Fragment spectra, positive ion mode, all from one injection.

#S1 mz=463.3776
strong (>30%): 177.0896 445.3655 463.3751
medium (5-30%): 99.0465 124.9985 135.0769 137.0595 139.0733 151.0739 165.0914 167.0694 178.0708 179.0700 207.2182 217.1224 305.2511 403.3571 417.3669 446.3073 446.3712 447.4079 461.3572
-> Ion C29H51O4+, likely [M+H]+ of C29H50O4; structure open. It comes off at 10.6 min.

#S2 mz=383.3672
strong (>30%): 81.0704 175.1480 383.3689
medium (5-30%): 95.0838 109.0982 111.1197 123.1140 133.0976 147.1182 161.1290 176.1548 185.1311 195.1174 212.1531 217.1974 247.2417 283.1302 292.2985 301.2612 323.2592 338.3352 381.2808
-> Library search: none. No confident formula. Small ions: 81.0704 C6H9+. It comes off at 10.7 min.

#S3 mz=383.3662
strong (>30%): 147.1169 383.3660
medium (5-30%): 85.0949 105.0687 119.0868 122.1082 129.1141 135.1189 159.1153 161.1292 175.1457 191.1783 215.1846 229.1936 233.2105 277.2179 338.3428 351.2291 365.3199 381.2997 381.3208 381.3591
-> Ion formula probably C28H47+. It comes off at 10.7 min.

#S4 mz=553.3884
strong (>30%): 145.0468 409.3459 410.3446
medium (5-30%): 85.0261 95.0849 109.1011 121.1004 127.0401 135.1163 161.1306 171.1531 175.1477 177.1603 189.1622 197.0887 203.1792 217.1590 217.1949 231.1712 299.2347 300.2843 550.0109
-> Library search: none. No confident formula. Small ions: 135.1163 C10H15+, 121.1004 C9H13+, 109.1011 C8H13+, 95.0849 C7H11+. It comes off at 10.6 min.

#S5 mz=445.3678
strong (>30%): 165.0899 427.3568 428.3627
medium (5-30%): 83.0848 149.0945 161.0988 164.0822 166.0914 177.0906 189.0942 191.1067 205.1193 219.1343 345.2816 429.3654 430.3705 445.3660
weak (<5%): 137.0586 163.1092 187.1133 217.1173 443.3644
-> Ion C29H49O3+, likely [M+H]+ of C29H48O3; structure open. It comes off at 10.9 min.
Fragment ions: 83.0848: C6H11+ | 137.0586: C8H9O2+ | 149.0945: C10H13O+ | 164.0822: C10H12O2+• | 165.0899: C10H13O2+ | 177.0906: C11H13O2+ | 191.1067: C12H15O2+ | 427.3568: C29H47O2+ (loss of H2O) | 428.3627: C29H48O2+• | 445.3660: precursor
Structure candidates for C29H48O3 [M+H]+, most likely first: Cc1c(C)c2c(c(C)c1O)CC(=O)C(C)(CCCC(C)CCCC(C)CCCC(C)C)O2 0.04 | Cc1c(C)c2c(c(C)c1O)CCC(C)(CCCC(C)CCCC(C)CCCC(C)C=O)O2 (in silico) 0.03 | Cc1c(C)c2c(c(C)c1O)CCC(C)(CCCC(C)CCCC(C)CCCC1(C)CO1)O2 (in silico) 0.03 | not listed 0.90

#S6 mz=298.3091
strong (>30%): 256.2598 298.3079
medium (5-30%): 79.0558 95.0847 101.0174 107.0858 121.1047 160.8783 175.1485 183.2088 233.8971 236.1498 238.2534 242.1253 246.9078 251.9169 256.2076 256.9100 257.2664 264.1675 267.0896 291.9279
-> Composition C19H40NO+; not identified further. Much of the strong signal is not assigned to this ion. It comes off at 10.6 min.

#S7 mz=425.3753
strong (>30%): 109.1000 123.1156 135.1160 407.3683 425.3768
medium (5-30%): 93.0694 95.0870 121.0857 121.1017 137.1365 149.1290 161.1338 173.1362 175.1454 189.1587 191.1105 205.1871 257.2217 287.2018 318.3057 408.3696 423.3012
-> Composition C30H49O+; not identified further. It comes off at 10.6 min.

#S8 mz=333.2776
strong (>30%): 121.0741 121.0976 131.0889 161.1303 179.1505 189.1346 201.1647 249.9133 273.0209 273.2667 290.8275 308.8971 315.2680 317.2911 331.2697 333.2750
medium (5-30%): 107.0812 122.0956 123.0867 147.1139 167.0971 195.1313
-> Ion formula probably C22H37O2+. Much of the strong signal is not assigned to this ion. It comes off at 10.5 min.

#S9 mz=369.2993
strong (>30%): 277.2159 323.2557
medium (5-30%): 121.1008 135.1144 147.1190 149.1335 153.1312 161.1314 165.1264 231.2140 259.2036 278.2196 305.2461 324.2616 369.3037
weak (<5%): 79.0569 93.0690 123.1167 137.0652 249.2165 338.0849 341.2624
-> Ion formula probably C22H41O4+. A better scan would help confirm this. Much of the strong signal is not assigned to this ion. It comes off at 10.8 min.

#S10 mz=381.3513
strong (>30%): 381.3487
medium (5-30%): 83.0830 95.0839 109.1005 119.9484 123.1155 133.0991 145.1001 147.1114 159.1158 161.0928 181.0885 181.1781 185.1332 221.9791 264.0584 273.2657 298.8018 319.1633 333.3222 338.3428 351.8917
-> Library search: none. No confident formula. Small ions: 159.1158 C12H15+, 147.1114 C6H15N2O2+, 145.1001 C11H13+, 123.1155 C9H15+, 109.1005 C8H13+. It comes off at 10.9 min.

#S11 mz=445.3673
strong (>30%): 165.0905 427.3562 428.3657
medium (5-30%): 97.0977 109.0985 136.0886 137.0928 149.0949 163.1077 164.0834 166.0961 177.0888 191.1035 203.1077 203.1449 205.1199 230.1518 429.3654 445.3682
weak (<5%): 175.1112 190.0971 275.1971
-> Ion C29H49O3+, likely [M+H]+ of C29H48O3; structure open. Likely class: Prenol lipids. It comes off at 10.8 min.
Fragment ions: 149.0949: C10H13O+ | 165.0905: C10H13O2+ | 175.1112: C12H15O+ | 177.0888: C11H13O2+ | 205.1199: C13H17O2+ | 275.1971: C18H27O2+ (loss of C11H22O) | 427.3562: C29H47O2+ (loss of H2O) | 445.3682: precursor
Structure candidates for C29H48O3 [M+H]+, most likely first: Cc1c(C)c2c(c(C)c1O)CC(=O)C(C)(CCCC(C)CCCC(C)CCCC(C)C)O2 0.04 | Cc1c(C)c2c(c(C)c1O)CCC(C)(CCCC(C)CCCC(C)CCCC(C)C=O)O2 (in silico) 0.03 | Cc1c(C)c2c(c(C)c1O)CCC(C)(CCCC(C)CCCC(C)CCCC1(C)CO1)O2 (in silico) 0.03 | not listed 0.90

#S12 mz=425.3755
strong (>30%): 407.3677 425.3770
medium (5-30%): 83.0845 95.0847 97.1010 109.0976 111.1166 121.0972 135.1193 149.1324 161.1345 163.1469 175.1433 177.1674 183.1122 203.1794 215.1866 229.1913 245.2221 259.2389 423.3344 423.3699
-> Composition C30H49O+; not identified further. It comes off at 10.7 min.

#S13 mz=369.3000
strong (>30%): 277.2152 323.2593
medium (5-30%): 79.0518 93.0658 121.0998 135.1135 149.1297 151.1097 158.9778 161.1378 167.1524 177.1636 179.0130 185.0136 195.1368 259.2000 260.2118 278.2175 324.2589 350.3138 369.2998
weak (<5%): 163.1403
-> Ion formula probably C22H41O4+. A better scan would help confirm this. Much of the strong signal is not assigned to this ion. It comes off at 10.8 min.

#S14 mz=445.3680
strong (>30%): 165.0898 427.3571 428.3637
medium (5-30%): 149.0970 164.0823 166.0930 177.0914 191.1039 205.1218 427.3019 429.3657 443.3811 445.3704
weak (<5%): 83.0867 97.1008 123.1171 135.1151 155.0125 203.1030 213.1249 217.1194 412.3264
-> Ion C29H49O3+, likely [M+H]+ of C29H48O3; structure open. It comes off at 10.9 min.
Fragment ions: 97.1008: C7H13+ | 135.1151: C10H15+ | 164.0823: C10H12O2+• | 165.0898: C10H13O2+ | 205.1218: C13H17O2+ | 213.1249: C15H17O+ | 427.3571: C29H47O2+ (loss of H2O) | 428.3637: C29H48O2+• | 445.3704: precursor
Structure candidates for C29H48O3 [M+H]+, most likely first: Cc1c(C)c2c(c(C)c1O)CC(=O)C(C)(CCCC(C)CCCC(C)CCCC(C)C)O2 0.04 | Cc1c(C)c2c(c(C)c1O)CCC(C)(CCCC(C)CCCC(C)CCCC(C)C=O)O2 (in silico) 0.03 | Cc1c(C)c2c(c(C)c1O)CCC(C)(CCCC(C)CCCC(C)CCCC1(C)CO1)O2 (in silico) 0.03 | not listed 0.90

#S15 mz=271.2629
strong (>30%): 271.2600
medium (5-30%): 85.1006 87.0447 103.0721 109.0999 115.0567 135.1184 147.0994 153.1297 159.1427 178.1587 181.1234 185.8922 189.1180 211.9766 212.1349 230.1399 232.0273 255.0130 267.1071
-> Ion formula probably C17H35O2+. A better scan would help confirm this. It comes off at 10.6 min.

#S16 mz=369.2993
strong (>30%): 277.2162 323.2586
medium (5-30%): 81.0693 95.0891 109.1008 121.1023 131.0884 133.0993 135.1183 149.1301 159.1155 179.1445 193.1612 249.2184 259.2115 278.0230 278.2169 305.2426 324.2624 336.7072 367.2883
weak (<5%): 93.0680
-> Ion formula probably C22H41O4+. A better scan would help confirm this. It comes off at 10.8 min.

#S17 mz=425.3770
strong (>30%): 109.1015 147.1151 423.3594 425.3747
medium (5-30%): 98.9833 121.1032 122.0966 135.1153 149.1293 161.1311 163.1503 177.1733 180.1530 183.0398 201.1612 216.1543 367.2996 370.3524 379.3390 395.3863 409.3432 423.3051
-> Composition C30H49O+; not identified further. It comes off at 10.8 min.

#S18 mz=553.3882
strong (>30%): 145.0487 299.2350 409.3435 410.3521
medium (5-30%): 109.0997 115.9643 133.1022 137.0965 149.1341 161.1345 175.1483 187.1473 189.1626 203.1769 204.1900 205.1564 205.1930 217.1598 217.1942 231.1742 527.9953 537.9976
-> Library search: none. No confident formula. It comes off at 10.6 min.

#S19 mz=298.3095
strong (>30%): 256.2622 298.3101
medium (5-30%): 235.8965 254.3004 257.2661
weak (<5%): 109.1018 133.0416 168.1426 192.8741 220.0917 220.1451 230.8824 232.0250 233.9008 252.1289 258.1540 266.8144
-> Ion C19H40NO+, likely [M+H]+ of C19H39NO; structure open. It comes off at 10.6 min.
Fragment ions: 256.2622: C16H34NO+ (loss of C3H6) | 298.3101: precursor

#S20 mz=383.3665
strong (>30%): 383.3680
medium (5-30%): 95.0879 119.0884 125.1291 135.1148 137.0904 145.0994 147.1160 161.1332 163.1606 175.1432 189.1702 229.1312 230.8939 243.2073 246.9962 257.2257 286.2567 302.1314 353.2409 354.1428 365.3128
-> Ion formula probably C28H47+. It comes off at 10.7 min.

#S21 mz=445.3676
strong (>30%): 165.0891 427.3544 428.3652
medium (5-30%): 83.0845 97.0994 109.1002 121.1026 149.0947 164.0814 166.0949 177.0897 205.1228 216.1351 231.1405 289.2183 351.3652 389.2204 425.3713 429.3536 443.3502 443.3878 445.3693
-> Ion C29H49O3+, likely [M+H]+ of C29H48O3; structure open. It comes off at 10.8 min.
Fragment ions: 83.0845: C6H11+ | 109.1002: C8H13+ | 149.0947: C10H13O+ | 164.0814: C10H12O2+• | 165.0891: C10H13O2+ | 177.0897: C11H13O2+ | 427.3544: C29H47O2+ (loss of H2O) | 428.3652: C29H48O2+• | 445.3693: precursor
Structure candidates for C29H48O3 [M+H]+, most likely first: Cc1c(C)c2c(c(C)c1O)CC(=O)C(C)(CCCC(C)CCCC(C)CCCC(C)C)O2 0.04 | Cc1c(C)c2c(c(C)c1O)CCC(C)(CCCC(C)CCCC(C)CCCC(C)C=O)O2 (in silico) 0.03 | Cc1c(C)c2c(c(C)c1O)CCC(C)(CCCC(C)CCCC(C)CCCC1(C)CO1)O2 (in silico) 0.03 | not listed 0.90

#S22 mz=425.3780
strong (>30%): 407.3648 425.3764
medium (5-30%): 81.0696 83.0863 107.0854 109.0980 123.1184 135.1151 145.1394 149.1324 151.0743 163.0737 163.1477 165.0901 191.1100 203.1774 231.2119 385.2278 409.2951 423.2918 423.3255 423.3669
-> Ion formula probably C30H49O+. It comes off at 10.6 min.

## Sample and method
Species: Mus musculus
MS platform: Bruker impact HD (Q-TOF)
Preparation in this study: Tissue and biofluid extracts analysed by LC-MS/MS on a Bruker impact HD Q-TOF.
Material: feces
Time: embryonic day 17.5
Treatment: poly(I:C) (maternal immune stimulation)
Data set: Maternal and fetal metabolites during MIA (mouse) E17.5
